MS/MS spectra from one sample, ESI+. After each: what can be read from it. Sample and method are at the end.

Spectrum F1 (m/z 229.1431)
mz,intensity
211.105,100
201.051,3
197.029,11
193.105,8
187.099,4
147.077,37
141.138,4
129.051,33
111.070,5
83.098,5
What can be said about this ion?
Tentative composition C12H21O4+. This scan alone may not settle the call. Some main peaks are unassigned, so the spectrum may be mixed. Elutes at 10.1 min.

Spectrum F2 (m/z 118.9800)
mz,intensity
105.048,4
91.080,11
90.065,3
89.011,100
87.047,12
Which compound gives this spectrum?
Reads as inorganic or metal-containing ion. This scan alone may not settle the call. Elutes at 10.1 min.

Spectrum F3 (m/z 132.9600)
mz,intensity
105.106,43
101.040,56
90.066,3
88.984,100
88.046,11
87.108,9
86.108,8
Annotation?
Reads as inorganic or metal-containing ion. This scan alone may not settle the call. Elutes at 10.1 min.

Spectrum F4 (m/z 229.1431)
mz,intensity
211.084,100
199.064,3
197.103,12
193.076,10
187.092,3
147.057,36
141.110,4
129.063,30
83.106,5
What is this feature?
Composition C12H21O4+; not identified further. This scan alone may not settle the call. Some main peaks are unassigned, so the spectrum may be mixed. Elutes at 10.1 min.

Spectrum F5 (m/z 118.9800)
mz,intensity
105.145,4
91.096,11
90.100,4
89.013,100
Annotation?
Reads as inorganic or metal-containing ion. This scan alone may not settle the call. Elutes at 10.2 min.

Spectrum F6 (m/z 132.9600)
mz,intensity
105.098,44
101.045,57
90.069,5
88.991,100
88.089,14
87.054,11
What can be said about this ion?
Reads as inorganic or metal-containing ion. This scan alone may not settle the call. Elutes at 10.2 min.

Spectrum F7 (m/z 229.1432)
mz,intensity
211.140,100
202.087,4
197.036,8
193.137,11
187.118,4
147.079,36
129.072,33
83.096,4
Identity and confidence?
Tentative composition C12H21O4+. This scan alone may not settle the call. Some main peaks are unassigned, so the spectrum may be mixed. Elutes at 10.2 min.

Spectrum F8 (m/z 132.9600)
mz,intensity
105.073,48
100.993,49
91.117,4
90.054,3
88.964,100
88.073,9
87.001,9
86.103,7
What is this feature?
Reads as inorganic or metal-containing ion. This scan alone may not settle the call. Elutes at 10.2 min.

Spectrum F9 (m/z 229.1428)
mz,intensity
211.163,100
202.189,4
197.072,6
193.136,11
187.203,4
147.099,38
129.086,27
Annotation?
Tentative composition C12H21O4+. This scan alone may not settle the call. Some main peaks are unassigned, so the spectrum may be mixed. Elutes at 10.2 min.

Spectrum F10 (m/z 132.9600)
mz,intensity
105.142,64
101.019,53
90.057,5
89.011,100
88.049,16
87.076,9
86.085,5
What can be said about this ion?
Reads as inorganic or metal-containing ion. This scan alone may not settle the call. Elutes at 10.2 min.

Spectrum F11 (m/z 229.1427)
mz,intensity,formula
211.132,100,C12H19O3+ (H2O lost)
202.069,5,
201.148,4,C11H21O3+ (CO lost)
197.095,9,
193.086,14,
187.109,6,
147.042,40,
129.087,32,
111.116,7,C8H15+
Best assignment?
Tentative composition C12H21O4+. This scan alone may not settle the call. Elutes at 10.2 min.

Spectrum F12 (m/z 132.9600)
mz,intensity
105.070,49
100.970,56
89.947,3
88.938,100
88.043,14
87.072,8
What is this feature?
Reads as inorganic or metal-containing ion. This scan alone may not settle the call. Elutes at 10.2 min.

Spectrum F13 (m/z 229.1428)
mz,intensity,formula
211.133,100,C12H19O3+ (H2O lost)
202.083,5,
201.113,5,C10H17O4+ (C2H4 lost)
197.072,9,
193.123,11,C12H17O2+ (2 H2O lost)
187.154,8,
185.168,4,
147.056,43,
141.124,4,
129.077,37,
111.123,5,
83.114,4,
Which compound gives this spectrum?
Ion C12H21O4+, likely [M+H]+ of C12H20O4; structure open. Elutes at 10.2 min.

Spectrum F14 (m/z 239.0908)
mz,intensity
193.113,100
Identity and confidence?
Tentative composition C12H15O5+. This scan alone may not settle the call. Some main peaks are unassigned, so the spectrum may be mixed. Elutes at 10.2 min.

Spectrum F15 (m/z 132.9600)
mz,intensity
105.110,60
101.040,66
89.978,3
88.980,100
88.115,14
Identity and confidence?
Reads as inorganic or metal-containing ion. This scan alone may not settle the call. Elutes at 10.2 min.

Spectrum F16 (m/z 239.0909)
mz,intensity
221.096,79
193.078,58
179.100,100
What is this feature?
Tentative composition C12H15O5+. This scan alone may not settle the call. Some main peaks are unassigned, so the spectrum may be mixed. Elutes at 10.2 min.

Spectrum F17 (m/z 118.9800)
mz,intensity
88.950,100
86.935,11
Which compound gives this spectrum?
Reads as inorganic or metal-containing ion. Elutes at 10.2 min.

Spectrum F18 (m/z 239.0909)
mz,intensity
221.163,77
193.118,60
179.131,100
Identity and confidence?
Tentative composition C12H15O5+. This scan alone may not settle the call. Some main peaks are unassigned, so the spectrum may be mixed. Elutes at 10.2 min.

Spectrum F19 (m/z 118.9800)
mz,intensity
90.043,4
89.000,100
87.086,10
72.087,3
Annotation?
Reads as inorganic or metal-containing ion. This scan alone may not settle the call. Elutes at 10.3 min.

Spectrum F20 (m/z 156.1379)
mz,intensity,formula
139.130,15,
138.140,4,
114.096,40,
110.073,4,
100.083,18,
86.096,100,C5H12N+ (C4H6O lost)
72.092,4,
71.105,9,
69.077,9,
58.069,20,
57.085,5,
Which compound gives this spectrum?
Tentative composition C9H18NO+. Elutes at 10.3 min.

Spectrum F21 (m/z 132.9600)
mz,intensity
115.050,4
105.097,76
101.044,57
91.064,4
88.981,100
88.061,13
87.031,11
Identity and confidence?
Reads as inorganic or metal-containing ion. This scan alone may not settle the call. Elutes at 10.3 min.

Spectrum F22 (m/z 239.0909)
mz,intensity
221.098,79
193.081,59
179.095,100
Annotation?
Tentative composition C12H15O5+. This scan alone may not settle the call. Some main peaks are unassigned, so the spectrum may be mixed. Elutes at 10.3 min.

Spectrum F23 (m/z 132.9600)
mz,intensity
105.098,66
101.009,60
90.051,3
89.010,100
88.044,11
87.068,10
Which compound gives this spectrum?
Reads as inorganic or metal-containing ion. This scan alone may not settle the call. Elutes at 10.3 min.

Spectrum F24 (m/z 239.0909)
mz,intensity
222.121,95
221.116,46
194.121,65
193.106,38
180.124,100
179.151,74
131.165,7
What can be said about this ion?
Tentative composition C12H15O5+. This scan alone may not settle the call. Some main peaks are unassigned, so the spectrum may be mixed. Elutes at 10.3 min.

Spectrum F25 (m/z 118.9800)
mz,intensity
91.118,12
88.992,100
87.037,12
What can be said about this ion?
Reads as inorganic or metal-containing ion. This scan alone may not settle the call. Elutes at 10.3 min.

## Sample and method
Organism: Homo sapiens
Instrument: LTQ Orbitrap Velos (Thermo Scientific)
Material: maternal plasma
Study: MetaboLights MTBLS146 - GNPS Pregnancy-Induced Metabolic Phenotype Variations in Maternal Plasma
